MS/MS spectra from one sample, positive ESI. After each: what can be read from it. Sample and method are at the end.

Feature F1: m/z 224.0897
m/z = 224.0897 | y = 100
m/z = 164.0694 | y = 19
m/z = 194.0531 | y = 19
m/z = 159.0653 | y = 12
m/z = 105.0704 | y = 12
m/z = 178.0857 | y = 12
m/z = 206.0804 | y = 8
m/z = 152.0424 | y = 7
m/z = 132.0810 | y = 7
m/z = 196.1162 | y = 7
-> Precursor loses H2O to 206.0804, CH2O2 to 178.0857, C2H4O2 to 164.0694. By mass alone: 159.0653 C7H11O4+. No confident formula. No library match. tR 7.9 min.

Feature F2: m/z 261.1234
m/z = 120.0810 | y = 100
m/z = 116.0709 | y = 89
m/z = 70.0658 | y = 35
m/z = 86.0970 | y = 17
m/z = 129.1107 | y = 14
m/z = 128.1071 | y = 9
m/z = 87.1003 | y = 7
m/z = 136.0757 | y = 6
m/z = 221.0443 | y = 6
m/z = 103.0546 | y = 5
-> Likely cyclo(tyrosyl-prolyl), O=C1NC(Cc2ccc(O)cc2)C(=O)N2CCCC12 or a close isomer (C14H16N2O3, [M+H]+). (p = 0.70). tR 8.0 min.
Annotated peaks: 70.0658 = C4H8N+ (C10H9NO3 lost) | 86.0970 = C5H12N+ (C9H5NO3 lost) | 103.0546 = C8H7+ (C6H10N2O3 lost) | 116.0709 = C5H10NO2+ (C9H7NO lost) | 120.0810 = C8H10N+ (C6H7NO3 lost) | 136.0757 = C8H10NO+ (C6H7NO2 lost)
Possible structures for C14H16N2O3 [M+H]+ (probability): cyclo(tyrosyl-prolyl), O=C1NC(Cc2ccc(O)cc2)C(=O)N2CCCC12, p=0.70 | cyclo(-L-Phe-D-6-Hyp), O=C1C(Cc2ccccc2)N=C(O)C2(O)CCCN12, p=0.08 | 3S-hydroxylcyclo(S-Pro-S-Phe), O=C1NC(Cc2ccccc2)C(=O)N2C(O)CCC12, p=0.07 | cyclo(Phe-4-Hyp), O=C1C(Cc2ccccc2)N=C(O)C2CC(O)CN12, p=0.04 | none of these, p=0.11

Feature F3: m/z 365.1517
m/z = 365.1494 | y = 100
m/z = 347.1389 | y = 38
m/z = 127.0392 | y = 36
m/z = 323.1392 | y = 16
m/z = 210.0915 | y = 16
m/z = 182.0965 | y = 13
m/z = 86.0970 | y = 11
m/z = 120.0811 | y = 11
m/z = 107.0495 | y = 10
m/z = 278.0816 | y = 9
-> By mass alone: 127.0392 C6H7O3+, 120.0811 C8H10N+, 107.0495 C7H7O+, 86.0970 C5H12N+. No confident formula. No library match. tR 8.2 min.

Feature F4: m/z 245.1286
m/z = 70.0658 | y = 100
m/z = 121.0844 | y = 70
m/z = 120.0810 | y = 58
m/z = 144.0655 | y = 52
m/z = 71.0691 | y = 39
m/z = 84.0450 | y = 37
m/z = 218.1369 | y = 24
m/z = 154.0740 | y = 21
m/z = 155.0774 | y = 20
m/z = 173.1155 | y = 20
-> Likely cyclo(L-Phe-D-Pro), O=C1NC(Cc2ccccc2)C(=O)N2CCCC12 or a close isomer (C14H16N2O2, [M+H]+). Class: Carboxylic acids and derivatives. (p = 0.84). tR 8.7 min.
Annotated peaks: 70.0658 = C4H8N+ (C10H9NO2 lost) | 84.0450 = C4H6NO+ (C10H11NO lost) | 120.0810 = C8H10N+ (C6H7NO2 lost) | 154.0740 = C7H10N2O2+•
Possible structures for C14H16N2O2 [M+H]+ (probability): cyclo(L-Phe-D-Pro), O=C1NC(Cc2ccccc2)C(=O)N2CCCC12, p=0.84 | none of these, p=0.16

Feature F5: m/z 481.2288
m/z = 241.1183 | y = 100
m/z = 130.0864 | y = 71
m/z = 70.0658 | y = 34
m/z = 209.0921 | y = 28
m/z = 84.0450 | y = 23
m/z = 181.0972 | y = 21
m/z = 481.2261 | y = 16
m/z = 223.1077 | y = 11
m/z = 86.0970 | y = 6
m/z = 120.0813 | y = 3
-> Ion formula C22H33N4O8+; adduct and structure open. Class: Polypeptides. A better scan would help confirm this. (p = 0.90). tR 8.0 min.
Annotated peaks: 70.0658 = C4H8N+ | 84.0450 = C4H6NO+ | 86.0970 = C5H12N+ | 130.0864 = C6H12NO2+ | 181.0972 = C9H13N2O2+ | 209.0921 = C10H13N2O3+ | 223.1077 = C11H15N2O3+ | 241.1183 = C11H17N2O4+ | 481.2261 = C22H33N4O8+ (precursor)

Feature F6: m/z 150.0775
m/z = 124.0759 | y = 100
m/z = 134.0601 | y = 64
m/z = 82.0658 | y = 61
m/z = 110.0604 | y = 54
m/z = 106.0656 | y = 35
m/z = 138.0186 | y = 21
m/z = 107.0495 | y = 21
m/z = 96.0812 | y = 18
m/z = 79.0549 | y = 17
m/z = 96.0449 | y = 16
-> Ion formula C6H8N5+; adduct and structure open. A better scan would help confirm this. Much of the strong signal is not assigned to this ion. tR 8.0 min.

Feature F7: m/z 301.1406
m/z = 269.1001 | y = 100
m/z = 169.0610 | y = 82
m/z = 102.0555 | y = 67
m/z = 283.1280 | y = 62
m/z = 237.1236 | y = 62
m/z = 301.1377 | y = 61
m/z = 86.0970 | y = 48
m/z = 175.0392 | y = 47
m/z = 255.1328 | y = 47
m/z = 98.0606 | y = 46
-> Precursor loses C8H13NO5 to 98.0606. By mass alone: 169.0610 C7H9N2O3+, 102.0555 C4H8NO2+, 98.0606 C5H8NO+, 86.0970 C5H12N+. No confident formula. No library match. tR 8.6 min.

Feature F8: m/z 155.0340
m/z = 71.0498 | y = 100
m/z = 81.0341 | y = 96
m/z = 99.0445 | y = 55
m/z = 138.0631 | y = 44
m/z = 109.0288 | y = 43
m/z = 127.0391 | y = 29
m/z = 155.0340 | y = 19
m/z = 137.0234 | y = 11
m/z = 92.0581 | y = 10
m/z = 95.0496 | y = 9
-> Likely patulin, O=C1C=C2C(=CCOC2O)O1 or a close isomer (C7H6O4, [M+H]+). (p = 0.74). tR 7.9 min.
Annotated peaks: 71.0498 = C4H7O+ (C3O3 lost) | 81.0341 = C5H5O+ (C2H2O3 lost) | 99.0445 = C5H7O2+ (C2O2 lost) | 109.0288 = C6H5O2+ (CH2O2 lost) | 127.0391 = C6H7O3+ (CO lost) | 137.0234 = C7H5O3+ (H2O lost) | 155.0340 = C7H7O4+ (precursor)
Possible structures for C7H6O4 [M+H]+ (probability): patulin, O=C1C=C2C(=CCOC2O)O1, p=0.49 | neopatulin, O=C1C=C2COC(O)C=C2O1, p=0.06 | none of these, p=0.45

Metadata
Species named by the depositors: Streptomyces
MS platform: Q Exactive
Sample: extract: methanol; genotype: wild type
Dataset: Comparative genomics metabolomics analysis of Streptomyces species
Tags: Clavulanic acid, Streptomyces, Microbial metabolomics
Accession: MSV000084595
